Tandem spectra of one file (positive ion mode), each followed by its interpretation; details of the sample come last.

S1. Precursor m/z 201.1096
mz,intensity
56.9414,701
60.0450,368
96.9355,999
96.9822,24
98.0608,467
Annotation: Unknown. Elutes at 55 s.

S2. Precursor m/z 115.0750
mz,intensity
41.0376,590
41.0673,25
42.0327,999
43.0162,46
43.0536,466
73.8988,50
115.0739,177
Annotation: Ion C6H11O2+, likely [M+H]+ of C6H10O2; structure open. Elutes at 90 s.
Fragment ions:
- 41.0376 = C3H5+ (C3H6O2 lost)
- 43.0536 = C3H7+ (C3H4O2 lost)
- 115.0739 = precursor

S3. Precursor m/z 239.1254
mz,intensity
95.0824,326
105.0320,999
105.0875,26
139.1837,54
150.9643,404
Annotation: Tentative composition C11H20NaO4+. Elutes at 109 s.
Candidates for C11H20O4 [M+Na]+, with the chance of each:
- Dimethyl azelate, COC(=O)CCCCCCCC(=O)OC: 0.28
- something else: 0.72
Fragment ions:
- 105.0320 = C7H5O+

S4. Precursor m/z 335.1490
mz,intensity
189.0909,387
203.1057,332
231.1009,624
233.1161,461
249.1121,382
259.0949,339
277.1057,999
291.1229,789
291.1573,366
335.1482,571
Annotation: Tentative composition C18H23O6+. Elutes at 116 s.
Fragment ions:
- 189.0909 = C12H13O2+
- 203.1057 = C13H15O2+
- 231.1009 = C14H15O3+
- 233.1161 = C14H17O3+
- 249.1121 = C14H17O4+ (C4H6O2 lost)
- 259.0949 = C15H15O4+ (C3H8O2 lost)
- 277.1057 = C15H17O5+ (C3H6O lost)
- 291.1229 = C16H19O5+ (C2H4O lost)
- 291.1573 = C17H23O4+ (CO2 lost)
- 335.1482 = precursor

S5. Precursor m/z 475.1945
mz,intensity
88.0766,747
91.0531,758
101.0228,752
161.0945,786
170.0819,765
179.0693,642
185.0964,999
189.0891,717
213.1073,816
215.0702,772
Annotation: By mass alone: 101.0228 C4H5O3+, 88.0766 C4H10NO+. Elutes at 118 s.

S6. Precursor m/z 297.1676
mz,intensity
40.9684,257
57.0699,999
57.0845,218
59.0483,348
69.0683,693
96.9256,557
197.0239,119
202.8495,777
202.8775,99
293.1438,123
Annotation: By mass alone: 59.0483 C3H7O+, 57.0699 C4H9+. Elutes at 126 s.

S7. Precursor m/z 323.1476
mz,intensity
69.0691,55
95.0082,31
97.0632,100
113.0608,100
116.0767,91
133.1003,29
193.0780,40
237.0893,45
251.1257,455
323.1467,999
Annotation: Tentative composition C15H24NaO6+. This scan alone may not settle the call. Elutes at 142 s.
Candidates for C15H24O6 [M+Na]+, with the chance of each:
- 2-[2-(2-prop-2-enoyloxypropoxy)propoxy]propyl prop-2-enoate, C=CC(=O)OCC(C)OCC(C)OCC(C)OC(=O)C=C: 0.22
- C=CC(=O)OC(C)COCC(C)OCC(C)OC(=O)C=C: 0.04
- C=CC(=O)OCCOCC(C)(C)COCCOC(=O)C=C: 0.03
- something else: 0.71
Fragment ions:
- 69.0691 = C5H9+
- 97.0632 = C4H10NaO+
- 133.1003 = C10H13+
- 323.1467 = precursor

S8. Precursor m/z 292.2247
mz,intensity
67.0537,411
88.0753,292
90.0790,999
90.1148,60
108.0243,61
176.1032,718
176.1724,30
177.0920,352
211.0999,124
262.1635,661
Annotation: By mass alone: 88.0753 C4H10NO+, 67.0537 C5H7+. Elutes at 143 s.

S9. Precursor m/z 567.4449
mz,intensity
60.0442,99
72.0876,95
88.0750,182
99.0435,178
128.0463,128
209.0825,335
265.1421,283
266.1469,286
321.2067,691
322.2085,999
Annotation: By mass alone: 88.0750 C4H10NO+, 60.0442 C2H6NO+. Elutes at 144 s.

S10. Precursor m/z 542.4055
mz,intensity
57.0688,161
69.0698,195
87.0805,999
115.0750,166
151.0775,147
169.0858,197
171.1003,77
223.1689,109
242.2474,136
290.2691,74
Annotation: Ranked ion formulas (unconfirmed): C30H56NO7+ (score 0.62, explains 84%). If C30H56NO7+: assigned ions: 290.2691 C16H36NO3+, 242.2474 C15H32NO+, 223.1689 C14H23O2+, 171.1003 C9H15O3+, 169.0858 C9H13O3+, 115.0750 C6H11O2+, 87.0805 C5H11O+, 69.0698 C5H9+, 57.0688 C4H9+. Elutes at 145 s.

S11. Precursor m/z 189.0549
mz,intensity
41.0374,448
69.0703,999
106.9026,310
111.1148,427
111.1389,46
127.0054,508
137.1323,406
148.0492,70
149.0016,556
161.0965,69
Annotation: By mass alone: 41.0374 C3H5+. Elutes at 146 s.

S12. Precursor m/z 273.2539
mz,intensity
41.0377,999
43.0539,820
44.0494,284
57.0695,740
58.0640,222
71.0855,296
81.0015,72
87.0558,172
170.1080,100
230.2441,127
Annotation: Ranked ion formulas (unconfirmed): C15H33N2O2+ (score 0.75, explains 72%). Top candidate: [M+H]+ of C15H32N2O2. If C15H33N2O2+: fragments: 87.0558 C3H7N2O+, 71.0855 C5H11+, 58.0640 C3H8N+, 57.0695 C4H9+, 44.0494 C2H6N+, 43.0539 C3H7+, 41.0377 C3H5+. Elutes at 150 s.

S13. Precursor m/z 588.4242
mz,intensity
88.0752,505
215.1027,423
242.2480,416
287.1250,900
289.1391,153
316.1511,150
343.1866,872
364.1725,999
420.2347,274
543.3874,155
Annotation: Tentative composition C33H59NNaO6+. This ion alone may not settle the call. Elutes at 151 s.
Fragment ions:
- 88.0752 = C4H10NO+
- 215.1027 = C12H16NaO2+
- 242.2480 = C15H32NO+
- 289.1391 = C15H22NaO4+
- 343.1866 = C19H28NaO4+
- 364.1725 = C17H27NNaO6+
- 420.2347 = C21H35NNaO6+
- 543.3874 = C31H54NNaO5+•

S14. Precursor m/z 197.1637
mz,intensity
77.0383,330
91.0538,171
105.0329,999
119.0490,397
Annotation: Unassigned. Elutes at 160 s.

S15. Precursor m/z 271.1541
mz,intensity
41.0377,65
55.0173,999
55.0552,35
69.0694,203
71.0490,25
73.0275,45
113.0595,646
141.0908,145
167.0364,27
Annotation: Ion C14H23O5+, likely [M+H]+ of C14H22O5; structure open. Elutes at 162 s.
Fragment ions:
- 41.0377 = C3H5+
- 55.0173 = C3H3O+
- 69.0694 = C5H9+
- 73.0275 = C3H5O2+
- 113.0595 = C6H9O2+
- 141.0908 = C8H13O2+

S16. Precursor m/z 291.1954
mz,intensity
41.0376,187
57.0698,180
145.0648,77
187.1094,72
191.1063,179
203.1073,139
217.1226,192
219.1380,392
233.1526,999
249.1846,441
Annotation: Ion C18H27O3+, likely [M+H]+ of C18H26O3; structure open. Elutes at 171 s.
Candidates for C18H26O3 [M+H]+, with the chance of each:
- 1-(3,5-ditert-butyl-4-hydroxyphenyl)butane-1,3-dione, CC(=O)CC(=O)c1cc(C(C)(C)C)c(O)c(C(C)(C)C)c1: 0.44
- prop-2-enyl 3,5-ditert-butyl-4-hydroxybenzoate, C=CCOC(=O)c1cc(C(C)(C)C)c(O)c(C(C)(C)C)c1: 0.20
- 4-(3,5-ditert-butyl-4-hydroxyphenyl)but-2-enoic acid, CC(C)(C)c1cc(CC=CC(=O)O)cc(C(C)(C)C)c1O: 0.05
- something else: 0.31
Fragment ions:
- 41.0376 = C3H5+
- 57.0698 = C4H9+
- 145.0648 = C10H9O+
- 191.1063 = C12H15O2+
- 203.1073 = C13H15O2+ (C5H12O lost)
- 217.1226 = C14H17O2+ (C4H10O lost)
- 219.1380 = C14H19O2+ (C4H8O lost)
- 233.1526 = C15H21O2+ (C3H6O lost)
- 249.1846 = C16H25O2+ (C2H2O lost)

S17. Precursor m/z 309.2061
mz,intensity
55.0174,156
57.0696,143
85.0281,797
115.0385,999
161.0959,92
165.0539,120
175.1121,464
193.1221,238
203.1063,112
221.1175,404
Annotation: Ion C18H29O4+, likely [M+H]+ of C18H28O4; structure open. Elutes at 184 s.
Fragment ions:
- 55.0174 = C3H3O+
- 57.0696 = C4H9+
- 85.0281 = C4H5O2+
- 115.0385 = C5H7O3+
- 161.0959 = C11H13O+
- 165.0539 = C9H9O3+
- 175.1121 = C12H15O+
- 193.1221 = C12H17O2+
- 221.1175 = C13H17O3+ (C5H12O lost)

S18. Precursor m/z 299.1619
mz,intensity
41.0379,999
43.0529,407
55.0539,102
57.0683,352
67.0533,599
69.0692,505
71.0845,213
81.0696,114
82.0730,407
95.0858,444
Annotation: Ranked ion formulas (unconfirmed): C19H23O3+ (score 0.40, explains 71%). By mass alone: 95.0858 C7H11+, 81.0696 C6H9+, 71.0845 C5H11+, 69.0692 C5H9+, 55.0539 C4H7+, 43.0529 C3H7+, 41.0379 C3H5+. Elutes at 188 s.

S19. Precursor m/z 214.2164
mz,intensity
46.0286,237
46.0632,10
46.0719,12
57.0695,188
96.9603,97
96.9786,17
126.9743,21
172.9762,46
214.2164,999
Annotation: Ion C13H28NO+, likely [M+H]+ of C13H27NO; structure open. This scan alone may not settle the call. Elutes at 195 s.
Fragment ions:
- 46.0286 = CH4NO+
- 57.0695 = C4H9+
- 214.2164 = precursor

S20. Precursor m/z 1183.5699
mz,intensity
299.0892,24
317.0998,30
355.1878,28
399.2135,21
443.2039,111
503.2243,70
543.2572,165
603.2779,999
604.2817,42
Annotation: The ion is C60H88NaO22+. Some main peaks are unassigned, so the spectrum may be mixed. Elutes at 207 s.

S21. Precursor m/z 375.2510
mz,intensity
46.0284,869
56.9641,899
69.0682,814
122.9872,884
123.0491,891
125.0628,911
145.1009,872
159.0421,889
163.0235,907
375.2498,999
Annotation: By mass alone: 145.1009 C11H13+. Elutes at 210 s.

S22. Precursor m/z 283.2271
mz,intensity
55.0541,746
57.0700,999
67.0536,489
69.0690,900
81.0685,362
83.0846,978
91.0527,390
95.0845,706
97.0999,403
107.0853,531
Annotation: Tentative composition C17H31O3+. This scan alone may not settle the call. Elutes at 211 s.
Fragment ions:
- 55.0541 = C4H7+
- 57.0700 = C4H9+
- 67.0536 = C5H7+
- 69.0690 = C5H9+
- 81.0685 = C6H9+
- 83.0846 = C6H11+
- 95.0845 = C7H11+
- 97.0999 = C7H13+
- 107.0853 = C8H11+

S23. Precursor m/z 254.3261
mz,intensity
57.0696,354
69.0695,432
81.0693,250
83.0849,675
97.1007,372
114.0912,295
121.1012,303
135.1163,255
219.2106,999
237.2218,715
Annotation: Not annotated. Elutes at 219 s.

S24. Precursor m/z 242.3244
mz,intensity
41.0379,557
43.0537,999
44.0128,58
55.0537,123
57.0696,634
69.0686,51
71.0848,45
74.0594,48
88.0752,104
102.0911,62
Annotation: By mass alone: 41.0379 C3H5+. Elutes at 219 s.

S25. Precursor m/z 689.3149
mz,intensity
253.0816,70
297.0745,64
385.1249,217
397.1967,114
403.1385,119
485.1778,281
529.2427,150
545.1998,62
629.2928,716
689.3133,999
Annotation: Ranked ion formulas (unconfirmed): C34H50NaO13+ (score 0.08, explains 97%). Precursor loses C2H4O2 to 629.2928. Elutes at 242 s.

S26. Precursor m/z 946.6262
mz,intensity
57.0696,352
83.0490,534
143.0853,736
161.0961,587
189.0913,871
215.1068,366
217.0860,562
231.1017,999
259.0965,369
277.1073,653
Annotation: By mass alone: 143.0853 C11H11+, 57.0696 C4H9+. Elutes at 268 s.

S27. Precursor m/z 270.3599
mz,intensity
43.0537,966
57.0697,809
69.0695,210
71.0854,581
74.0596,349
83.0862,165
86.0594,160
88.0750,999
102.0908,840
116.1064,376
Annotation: By mass alone: 69.0695 C5H9+, 57.0697 C4H9+, 43.0537 C3H7+. Elutes at 275 s.

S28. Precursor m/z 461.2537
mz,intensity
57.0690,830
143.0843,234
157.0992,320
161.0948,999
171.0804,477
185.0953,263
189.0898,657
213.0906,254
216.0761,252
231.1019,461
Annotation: Tentative composition C26H37O7+. Elutes at 280 s.
Fragment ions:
- 57.0690 = C4H9+
- 143.0843 = C11H11+
- 161.0948 = C11H13O+
- 171.0804 = C12H11O+
- 185.0953 = C13H13O+
- 189.0898 = C12H13O2+
- 213.0906 = C14H13O2+
- 216.0761 = C13H12O3+•
- 231.1019 = C14H15O3+

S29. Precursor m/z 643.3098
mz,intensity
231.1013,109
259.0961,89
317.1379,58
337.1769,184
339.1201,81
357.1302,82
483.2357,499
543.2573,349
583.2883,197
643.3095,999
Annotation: Tentative composition C33H48NaO11+. Elutes at 282 s.
Fragment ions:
- 231.1013 = C14H15O3+
- 259.0961 = C15H15O4+
- 317.1379 = C18H21O5+
- 643.3095 = precursor

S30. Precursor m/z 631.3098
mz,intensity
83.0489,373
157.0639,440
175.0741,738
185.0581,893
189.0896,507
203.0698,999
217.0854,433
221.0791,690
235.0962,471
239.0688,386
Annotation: Ranked ion formulas (unconfirmed): C27H52O14P+ (score 0.38, explains 100%); C32H48NaO11+ (score 0.10, explains 100%). Elutes at 315 s.

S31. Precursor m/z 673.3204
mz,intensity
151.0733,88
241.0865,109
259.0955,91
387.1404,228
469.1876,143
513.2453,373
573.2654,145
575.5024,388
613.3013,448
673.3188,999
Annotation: Tentative composition C34H50NaO12+. Elutes at 327 s.
Fragment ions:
- 151.0733 = C7H12NaO2+
- 241.0865 = C15H13O3+
- 259.0955 = C15H15O4+
- 673.3188 = precursor

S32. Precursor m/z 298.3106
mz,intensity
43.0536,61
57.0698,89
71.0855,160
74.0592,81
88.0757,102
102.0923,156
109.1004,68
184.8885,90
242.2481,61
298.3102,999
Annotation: Tentatively nonadecanamide, CCCCCCCCCCCCCCCCCCC(N)=O or a related isomer (C19H39NO, [M+H]+). Elutes at 332 s.
Candidates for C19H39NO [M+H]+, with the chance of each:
- nonadecanamide, CCCCCCCCCCCCCCCCCCC(N)=O: 0.34
- N-butylpentadecanamide, CCCCCCCCCCCCCCC(=O)NCCCC: 0.08
- something else: 0.58
Fragment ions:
- 43.0536 = C3H7+
- 57.0698 = C4H9+
- 71.0855 = C5H11+
- 74.0592 = C3H8NO+
- 88.0757 = C4H10NO+
- 109.1004 = C8H13+
- 242.2481 = C15H32NO+ (C4H8 lost)
- 298.3102 = precursor

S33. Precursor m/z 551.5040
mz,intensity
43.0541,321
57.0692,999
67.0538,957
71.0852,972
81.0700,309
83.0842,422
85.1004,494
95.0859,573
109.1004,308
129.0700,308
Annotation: Tentative composition C35H67O4+. Elutes at 384 s.
Fragment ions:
- 43.0541 = C3H7+
- 57.0692 = C4H9+
- 67.0538 = C5H7+
- 71.0852 = C5H11+
- 81.0700 = C6H9+
- 83.0842 = C6H11+
- 85.1004 = C6H13+
- 95.0859 = C7H11+
- 109.1004 = C8H13+
- 129.0700 = C10H9+

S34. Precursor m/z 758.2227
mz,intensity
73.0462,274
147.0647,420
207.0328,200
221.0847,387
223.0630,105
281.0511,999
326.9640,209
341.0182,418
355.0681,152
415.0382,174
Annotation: Unknown. Elutes at 395 s.

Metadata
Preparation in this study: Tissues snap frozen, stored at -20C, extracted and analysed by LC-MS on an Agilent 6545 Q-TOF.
Run type: standard
Title: Thapsia Chemical Defense
Keywords: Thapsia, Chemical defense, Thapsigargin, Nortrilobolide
